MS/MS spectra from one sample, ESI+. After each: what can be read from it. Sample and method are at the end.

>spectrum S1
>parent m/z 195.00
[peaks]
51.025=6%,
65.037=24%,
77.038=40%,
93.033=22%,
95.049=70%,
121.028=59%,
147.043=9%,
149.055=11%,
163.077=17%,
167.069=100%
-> By mass alone: 121.028 C7H5O2+. No confident formula. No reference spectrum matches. Eluted at 828 s.

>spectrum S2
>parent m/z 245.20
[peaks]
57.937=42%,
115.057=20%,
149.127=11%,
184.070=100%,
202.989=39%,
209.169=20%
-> Reads as inorganic or metal-containing ion. A better scan would help confirm this. Confidence 0.78. Eluted at 828 s.

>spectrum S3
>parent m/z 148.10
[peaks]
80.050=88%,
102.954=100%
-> Reads as inorganic or metal-containing ion. A better scan would help confirm this. Confidence 0.78. Eluted at 830 s.

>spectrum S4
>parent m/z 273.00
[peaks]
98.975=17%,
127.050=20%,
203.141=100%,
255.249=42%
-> Reads as inorganic or metal-containing ion. A better scan would help confirm this. Confidence 0.78. Eluted at 829 s.

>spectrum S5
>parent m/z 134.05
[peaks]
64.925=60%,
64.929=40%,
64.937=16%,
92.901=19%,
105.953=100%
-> Reads as inorganic or metal-containing ion. A better scan would help confirm this. Confidence 0.78. Eluted at 832 s.

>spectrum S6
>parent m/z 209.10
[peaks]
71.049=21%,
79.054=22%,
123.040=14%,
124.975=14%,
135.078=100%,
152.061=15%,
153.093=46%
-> Reads as inorganic or metal-containing ion. A better scan would help confirm this. Confidence 0.78. Eluted at 831 s.

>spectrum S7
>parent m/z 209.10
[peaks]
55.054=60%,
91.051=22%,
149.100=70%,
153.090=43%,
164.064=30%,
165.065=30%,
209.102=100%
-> Reads as inorganic or metal-containing ion. A better scan would help confirm this. Confidence 0.78. Eluted at 828 s.

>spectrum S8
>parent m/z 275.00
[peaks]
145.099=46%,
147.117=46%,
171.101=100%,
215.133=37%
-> Reads as inorganic or metal-containing ion. A better scan would help confirm this. Confidence 0.78. Eluted at 836 s.

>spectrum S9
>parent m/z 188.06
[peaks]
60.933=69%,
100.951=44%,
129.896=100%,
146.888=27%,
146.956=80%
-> Reads as inorganic or metal-containing ion. A better scan would help confirm this. Confidence 0.78. Eluted at 829 s.

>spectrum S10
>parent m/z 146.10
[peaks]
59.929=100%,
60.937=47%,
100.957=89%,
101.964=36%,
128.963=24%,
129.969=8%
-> Reads as inorganic or metal-containing ion. Confidence 0.80. Eluted at 832 s.

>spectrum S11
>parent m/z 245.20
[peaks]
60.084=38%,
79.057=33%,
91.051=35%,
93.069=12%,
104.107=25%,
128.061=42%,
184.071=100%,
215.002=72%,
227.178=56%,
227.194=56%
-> Reads as inorganic or metal-containing ion. A better scan would help confirm this. Confidence 0.78. Eluted at 831 s.

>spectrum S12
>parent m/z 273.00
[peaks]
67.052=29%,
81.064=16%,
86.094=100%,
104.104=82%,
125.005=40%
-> Reads as inorganic or metal-containing ion. A better scan would help confirm this. Confidence 0.78. Eluted at 834 s.

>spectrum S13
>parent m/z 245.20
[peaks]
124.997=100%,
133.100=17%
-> Reads as inorganic or metal-containing ion. A better scan would help confirm this. Confidence 0.78. Eluted at 836 s.

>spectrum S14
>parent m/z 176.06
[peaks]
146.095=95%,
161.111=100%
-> Reads as inorganic or metal-containing ion. A better scan would help confirm this. Confidence 0.78. Eluted at 832 s.

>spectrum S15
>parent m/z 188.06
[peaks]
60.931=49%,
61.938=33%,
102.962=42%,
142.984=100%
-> Reads as inorganic or metal-containing ion. A better scan would help confirm this. Confidence 0.78. Eluted at 832 s.

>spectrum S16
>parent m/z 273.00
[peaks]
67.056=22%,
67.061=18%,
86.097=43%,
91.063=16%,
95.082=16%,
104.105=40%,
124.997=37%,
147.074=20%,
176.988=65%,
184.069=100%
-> Reads as inorganic or metal-containing ion. A better scan would help confirm this. Confidence 0.78. Eluted at 831 s.

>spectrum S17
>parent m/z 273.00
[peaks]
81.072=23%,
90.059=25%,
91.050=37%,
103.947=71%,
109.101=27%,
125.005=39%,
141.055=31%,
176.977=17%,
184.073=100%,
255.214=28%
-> Reads as inorganic or metal-containing ion. A better scan would help confirm this. Confidence 0.78. Eluted at 837 s.

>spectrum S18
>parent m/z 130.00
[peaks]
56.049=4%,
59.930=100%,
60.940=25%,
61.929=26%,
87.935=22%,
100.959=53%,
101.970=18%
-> Reads as inorganic or metal-containing ion. Confidence 0.80. Eluted at 828 s.

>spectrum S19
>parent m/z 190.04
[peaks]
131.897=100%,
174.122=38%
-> Reads as inorganic or metal-containing ion. A better scan would help confirm this. Confidence 0.78. Eluted at 837 s.

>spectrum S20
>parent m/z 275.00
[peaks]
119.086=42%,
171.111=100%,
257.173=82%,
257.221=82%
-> Reads as inorganic or metal-containing ion. A better scan would help confirm this. Confidence 0.78. Eluted at 831 s.

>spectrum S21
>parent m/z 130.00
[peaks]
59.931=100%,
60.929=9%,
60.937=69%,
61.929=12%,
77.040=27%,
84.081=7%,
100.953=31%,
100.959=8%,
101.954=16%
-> Reads as inorganic or metal-containing ion. Confidence 0.80. Eluted at 831 s.

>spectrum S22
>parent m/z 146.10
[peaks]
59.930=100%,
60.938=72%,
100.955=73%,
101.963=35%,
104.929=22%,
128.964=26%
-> Reads as inorganic or metal-containing ion. Confidence 0.80. Eluted at 827 s.

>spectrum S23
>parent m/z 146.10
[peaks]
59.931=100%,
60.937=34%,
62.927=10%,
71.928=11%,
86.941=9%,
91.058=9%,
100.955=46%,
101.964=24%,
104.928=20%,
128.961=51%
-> Reads as inorganic or metal-containing ion. Confidence 0.80. Eluted at 830 s.

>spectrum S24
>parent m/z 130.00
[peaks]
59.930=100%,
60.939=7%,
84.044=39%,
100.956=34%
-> Reads as inorganic or metal-containing ion. A better scan would help confirm this. Confidence 0.78. Eluted at 836 s.

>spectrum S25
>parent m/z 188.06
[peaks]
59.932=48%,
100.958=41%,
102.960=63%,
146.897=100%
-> Reads as inorganic or metal-containing ion. A better scan would help confirm this. Confidence 0.78. Eluted at 837 s.

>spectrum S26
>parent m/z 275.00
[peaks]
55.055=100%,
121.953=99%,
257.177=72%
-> Reads as inorganic or metal-containing ion. A better scan would help confirm this. Confidence 0.78. Eluted at 829 s.

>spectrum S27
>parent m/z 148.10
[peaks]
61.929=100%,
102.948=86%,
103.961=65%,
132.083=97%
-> Reads as inorganic or metal-containing ion. A better scan would help confirm this. Confidence 0.78. Eluted at 832 s.

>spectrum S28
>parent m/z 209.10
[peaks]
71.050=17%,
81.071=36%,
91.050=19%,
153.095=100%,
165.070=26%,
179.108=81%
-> Reads as inorganic or metal-containing ion. A better scan would help confirm this. Confidence 0.78. Eluted at 836 s.

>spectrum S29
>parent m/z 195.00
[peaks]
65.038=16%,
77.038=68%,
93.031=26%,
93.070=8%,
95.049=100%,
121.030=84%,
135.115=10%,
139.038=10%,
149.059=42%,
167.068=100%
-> No confident formula. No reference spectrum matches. Eluted at 831 s.

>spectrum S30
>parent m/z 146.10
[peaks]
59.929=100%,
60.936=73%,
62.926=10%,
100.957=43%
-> Reads as inorganic or metal-containing ion. A better scan would help confirm this. Confidence 0.78. Eluted at 835 s.

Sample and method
Sample origin: Mus musculus
Instrument: ABI Sciex 5600 TripleTOF
Sample: material: serum; treatment: none (chow diet); genotype: Ahr heterozygous (Ahr+/-)
Data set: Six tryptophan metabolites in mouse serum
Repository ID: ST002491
